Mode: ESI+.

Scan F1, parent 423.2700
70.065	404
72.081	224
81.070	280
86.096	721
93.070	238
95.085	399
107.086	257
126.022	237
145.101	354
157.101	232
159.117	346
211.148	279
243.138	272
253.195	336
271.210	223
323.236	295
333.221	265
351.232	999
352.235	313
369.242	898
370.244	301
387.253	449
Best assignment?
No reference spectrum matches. No formula scored well. Small ions: 95.085 C7H11+, 86.096 C5H12N+, 70.065 C4H8N+. Possible markers: 86.096 (leucine or isoleucine immonium), 70.065 (proline immonium). Retention time: 3.2 min.

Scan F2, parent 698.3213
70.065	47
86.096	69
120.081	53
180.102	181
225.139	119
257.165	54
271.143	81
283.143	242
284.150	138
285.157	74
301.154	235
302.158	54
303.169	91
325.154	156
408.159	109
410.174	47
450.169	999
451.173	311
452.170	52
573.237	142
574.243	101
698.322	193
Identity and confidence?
Main product ions: 573.237 C28H37N4O7S+, 408.159 C19H26N3O5S+, 180.102 C10H14NO2+. Likely formula C35H47N5O8S ([M+H]+, ion C35H48N5O8S+). Likely class: Tetrapyrroles and derivatives. Estimated probability 0.85. Retention time: 3.2 min.

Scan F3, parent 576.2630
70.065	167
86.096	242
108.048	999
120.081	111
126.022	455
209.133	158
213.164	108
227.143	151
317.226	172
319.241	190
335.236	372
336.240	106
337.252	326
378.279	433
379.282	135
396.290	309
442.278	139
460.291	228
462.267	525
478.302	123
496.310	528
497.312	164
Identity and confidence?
Likely formula C27H47NO9S2 ([M+H-H2O]+, ion C27H46NO8S2+). A better scan would help confirm this. Estimated probability 0.74. Retention time: 3.2 min.
Candidates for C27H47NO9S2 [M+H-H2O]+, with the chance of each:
0.10 CC(CCC(=O)NCCS(=O)(=O)O)C1CCC2C3C(O)CC4CC(OS(C)(=O)=O)CCC4(C)C3CC(O)C12C (in silico)
0.90 something else

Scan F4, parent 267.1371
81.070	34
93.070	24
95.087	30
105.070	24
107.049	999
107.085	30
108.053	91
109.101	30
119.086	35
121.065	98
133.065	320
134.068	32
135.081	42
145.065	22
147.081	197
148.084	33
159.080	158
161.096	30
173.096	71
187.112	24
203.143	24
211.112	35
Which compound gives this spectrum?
Assigned ions: 159.080 C11H11O+, 147.081 C10H11O+, 133.065 C9H9O+, 107.049 C7H7O+. Likely formula C18H18O2 ([M+H]+, ion C18H19O2+). Estimated probability 0.77. Retention time: 3.2 min.
Candidates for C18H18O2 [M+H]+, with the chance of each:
0.08 4b,5,6,10b,11,12-hexahydrochrysene-2,8-diol, Oc1ccc2c(c1)CCC1c3ccc(O)cc3CCC21
0.05 Oc1ccc2c(c1)CCC1(C2)Cc2ccc(O)cc2C1
0.04 Oc1ccc2c(c1)CC1(CC2)Cc2ccc(O)cc2C1
0.83 something else

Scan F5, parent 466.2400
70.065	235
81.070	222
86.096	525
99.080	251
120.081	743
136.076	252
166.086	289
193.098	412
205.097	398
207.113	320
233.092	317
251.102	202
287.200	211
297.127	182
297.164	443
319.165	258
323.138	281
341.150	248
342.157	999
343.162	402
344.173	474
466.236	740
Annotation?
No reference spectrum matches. No formula scored well. Small ions: 120.081 C8H10N+, 86.096 C5H12N+, 70.065 C4H8N+. Possible markers: 120.081 (phenylalanine immonium), 86.096 (leucine or isoleucine immonium), 70.065 (proline immonium). Retention time: 3.3 min.

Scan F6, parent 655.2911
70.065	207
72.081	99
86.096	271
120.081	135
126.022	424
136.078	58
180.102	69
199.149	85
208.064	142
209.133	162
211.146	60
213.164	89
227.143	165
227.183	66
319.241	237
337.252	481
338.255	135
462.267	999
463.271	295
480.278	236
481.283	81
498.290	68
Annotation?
Peaks explained: 126.022 C2H8NO3S+, 86.096 C5H12N+, 70.065 C4H8N+. Likely formula C28H47NO11S2 ([M+NH4]+, ion C28H51N2O11S2+). Likely class: Steroids and steroid derivatives. Estimated probability 0.75. Retention time: 3.3 min.

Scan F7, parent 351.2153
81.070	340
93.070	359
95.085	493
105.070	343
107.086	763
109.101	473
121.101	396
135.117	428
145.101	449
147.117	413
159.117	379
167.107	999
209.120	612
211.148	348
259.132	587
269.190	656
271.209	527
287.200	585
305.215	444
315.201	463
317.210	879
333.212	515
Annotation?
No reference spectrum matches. No formula scored well. Precursor loses CH2O2 + H2O to 287.200. Small ions: 109.101 C8H13+, 107.086 C8H11+, 95.085 C7H11+. Retention time: 3.3 min.

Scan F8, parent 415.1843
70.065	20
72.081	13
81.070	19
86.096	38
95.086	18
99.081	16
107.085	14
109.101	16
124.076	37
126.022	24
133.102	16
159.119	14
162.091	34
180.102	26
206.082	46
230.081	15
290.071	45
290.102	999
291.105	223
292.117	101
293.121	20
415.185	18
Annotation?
Fragment formulas: 292.117 C15H18NO5+, 290.102 C15H16NO5+, 206.082 C11H12NO3+. Ion formula probably C22H27N2O6+. Estimated probability 0.50. Retention time: 3.3 min.

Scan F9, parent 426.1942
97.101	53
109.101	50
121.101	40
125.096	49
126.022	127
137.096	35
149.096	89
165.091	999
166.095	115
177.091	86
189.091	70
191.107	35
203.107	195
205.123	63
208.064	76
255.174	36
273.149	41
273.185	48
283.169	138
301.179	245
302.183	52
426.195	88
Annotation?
Assigned ions: 301.179 C19H25O3+, 283.169 C19H23O2+, 203.107 C13H15O2+, 165.091 C10H13O2+. Likely formula C21H31NO6S ([M+H]+, ion C21H32NO6S+). Estimated probability 0.83. Retention time: 3.3 min.

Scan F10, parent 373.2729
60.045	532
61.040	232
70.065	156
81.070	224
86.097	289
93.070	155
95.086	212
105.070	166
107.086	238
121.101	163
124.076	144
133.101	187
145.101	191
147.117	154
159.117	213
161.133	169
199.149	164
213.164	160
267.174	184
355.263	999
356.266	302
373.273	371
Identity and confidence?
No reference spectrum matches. No formula scored well. Precursor loses H2O to 355.263. Small ions: 107.086 C8H11+, 86.097 C5H12N+, 60.045 C2H6NO+. Possible markers: 86.097 (leucine or isoleucine immonium). Retention time: 3.3 min.

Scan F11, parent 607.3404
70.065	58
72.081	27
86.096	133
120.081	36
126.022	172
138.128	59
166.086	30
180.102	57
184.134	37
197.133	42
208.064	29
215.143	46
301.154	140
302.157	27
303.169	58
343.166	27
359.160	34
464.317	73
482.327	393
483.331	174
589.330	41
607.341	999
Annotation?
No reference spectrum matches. Candidate ion formulas, none certain: C32H51N2O7S+, score 0.21. Precursor loses H2O to 589.330. Small ions: 138.128 C9H16N+, 86.096 C5H12N+, 70.065 C4H8N+. Possible markers: 86.096 (leucine or isoleucine immonium). Retention time: 3.3 min.

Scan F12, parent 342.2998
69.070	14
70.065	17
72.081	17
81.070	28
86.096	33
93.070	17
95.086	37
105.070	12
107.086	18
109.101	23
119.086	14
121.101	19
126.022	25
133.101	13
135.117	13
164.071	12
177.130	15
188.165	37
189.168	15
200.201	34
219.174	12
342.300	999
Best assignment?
Ion formula probably C20H40NO3+. Estimated probability 0.73. Retention time: 3.3 min.

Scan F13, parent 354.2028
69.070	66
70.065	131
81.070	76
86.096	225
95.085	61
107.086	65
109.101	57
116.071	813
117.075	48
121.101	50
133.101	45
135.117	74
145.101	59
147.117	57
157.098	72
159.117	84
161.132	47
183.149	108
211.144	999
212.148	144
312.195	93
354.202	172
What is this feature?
Fragments: 211.144 C11H19N2O2+, 116.071 C5H10NO2+, 86.096 C5H12N+, 70.065 C4H8N+. Likely formula C17H27N3O5 ([M+H]+, ion C17H28N3O5+). Estimated probability 0.73. Retention time: 3.4 min.

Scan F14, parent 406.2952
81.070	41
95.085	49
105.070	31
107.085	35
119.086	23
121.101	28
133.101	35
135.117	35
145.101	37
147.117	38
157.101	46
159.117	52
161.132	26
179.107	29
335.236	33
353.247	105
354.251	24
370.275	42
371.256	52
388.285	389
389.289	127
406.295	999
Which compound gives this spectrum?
Fragments: 388.285 C24H38NO3+, 371.256 C24H35O3+, 353.247 C24H33O2+, 159.117 C12H15+, 157.101 C12H13+, 95.085 C7H11+. Likely formula C24H39NO4 ([M+H]+, ion C24H40NO4+). Likely class: Steroids and steroid derivatives. Estimated probability 0.77. Retention time: 3.4 min.
Candidates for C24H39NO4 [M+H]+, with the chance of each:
0.13 CC(CCC(=O)O)C1CCC2C3C(=NO)CC4CC(O)CCC4(C)C3CCC12C
0.10 CC(CCC(=O)O)C1CCC2C3NC(=O)CC4CC(O)CCC4(C)C3CCC12C
0.06 CC(CCC(=O)O)C1CCC2C3CCC4CC(O)CCC4(C)C3CC(=O)NC12C
0.06 CC(CCC(=O)O)C1CCC2C3C(N)C(=O)C4CC(O)CCC4(C)C3CCC12C (in silico)
0.04 CC(CCC(=O)O)C1CCC2C1(C)CCC1C3(C)CCC(O)CC3CC(=O)C12N
0.61 something else

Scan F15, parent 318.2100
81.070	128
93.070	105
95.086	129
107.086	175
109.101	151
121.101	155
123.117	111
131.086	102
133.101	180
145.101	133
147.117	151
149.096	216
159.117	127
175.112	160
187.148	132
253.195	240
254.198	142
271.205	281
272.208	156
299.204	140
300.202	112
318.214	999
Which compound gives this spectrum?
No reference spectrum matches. No formula scored well. Small ions: 109.101 C8H13+, 107.086 C8H11+, 95.086 C7H11+. Retention time: 3.4 min.

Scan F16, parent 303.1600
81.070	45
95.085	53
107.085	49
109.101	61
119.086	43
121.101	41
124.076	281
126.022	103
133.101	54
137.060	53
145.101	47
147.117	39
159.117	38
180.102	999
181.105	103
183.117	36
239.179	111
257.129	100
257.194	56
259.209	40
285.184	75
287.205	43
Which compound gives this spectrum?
Ion formula probably C18H23O4+. Another ion of the same compound would help confirm this. Some main peaks are unassigned, so the spectrum may be mixed. Retention time: 3.4 min.

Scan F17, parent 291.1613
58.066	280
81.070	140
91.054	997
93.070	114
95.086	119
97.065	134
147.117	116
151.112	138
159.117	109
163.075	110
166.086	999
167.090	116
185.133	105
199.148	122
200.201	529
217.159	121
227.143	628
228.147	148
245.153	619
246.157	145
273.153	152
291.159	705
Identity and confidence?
Assigned ions: 227.143 C16H19O+, 91.054 C7H7+. Likely formula C17H22O4 ([M+H]+, ion C17H23O4+). Estimated probability 0.71. Retention time: 3.4 min.

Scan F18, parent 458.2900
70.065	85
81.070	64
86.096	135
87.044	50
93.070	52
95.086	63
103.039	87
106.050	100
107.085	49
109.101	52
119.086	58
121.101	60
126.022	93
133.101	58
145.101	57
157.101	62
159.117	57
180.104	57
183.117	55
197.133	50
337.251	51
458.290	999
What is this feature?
Ion formula probably C27H40NO5+. A better scan would help confirm this. Estimated probability 0.87. Retention time: 3.4 min.

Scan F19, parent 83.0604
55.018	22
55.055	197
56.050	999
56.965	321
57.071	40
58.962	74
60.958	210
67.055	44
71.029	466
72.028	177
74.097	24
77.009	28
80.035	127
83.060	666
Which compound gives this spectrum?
Ion formula C4H7N2+; adduct and structure open. A better scan would help confirm this. Retention time: 3.5 min.

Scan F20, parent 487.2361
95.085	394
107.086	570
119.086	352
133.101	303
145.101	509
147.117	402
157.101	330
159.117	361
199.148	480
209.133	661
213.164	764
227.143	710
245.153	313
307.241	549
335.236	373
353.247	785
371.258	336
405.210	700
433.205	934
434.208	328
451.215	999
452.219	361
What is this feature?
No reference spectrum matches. No formula scored well. Precursor loses 2 H2O to 451.215, 3 H2O to 433.205. Small ions: 147.117 C11H15+, 145.101 C11H13+, 107.086 C8H11+. Retention time: 3.5 min.

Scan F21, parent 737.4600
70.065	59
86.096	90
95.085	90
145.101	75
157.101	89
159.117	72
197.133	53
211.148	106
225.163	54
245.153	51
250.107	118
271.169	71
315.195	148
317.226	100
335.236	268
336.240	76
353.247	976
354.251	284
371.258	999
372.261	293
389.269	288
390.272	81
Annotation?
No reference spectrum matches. No formula scored well. Small ions: 157.101 C12H13+, 95.085 C7H11+, 86.096 C5H12N+. Retention time: 3.5 min.

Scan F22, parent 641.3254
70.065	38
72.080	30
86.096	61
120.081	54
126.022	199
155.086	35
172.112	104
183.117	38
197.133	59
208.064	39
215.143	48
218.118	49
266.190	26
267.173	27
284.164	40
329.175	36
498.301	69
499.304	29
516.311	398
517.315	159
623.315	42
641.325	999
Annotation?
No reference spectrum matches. Candidate ion formulas, none certain: C31H49N2O12+, score 0.13. Precursor loses H2O to 623.315. Small ions: 172.112 C12H14N+, 120.081 C8H10N+, 86.096 C5H12N+. Possible markers: 86.096 (leucine or isoleucine immonium). Retention time: 3.5 min.

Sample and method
Species: Mus musculus
Mass spectrometer: Q Exactive
Run details: time: age 14 weeks; health: healthy; method: RPLC positive mode Q Exactive; material: feces; medium: high-fat diet; genotype: Ldlr knockout; treatment: air (control)
Data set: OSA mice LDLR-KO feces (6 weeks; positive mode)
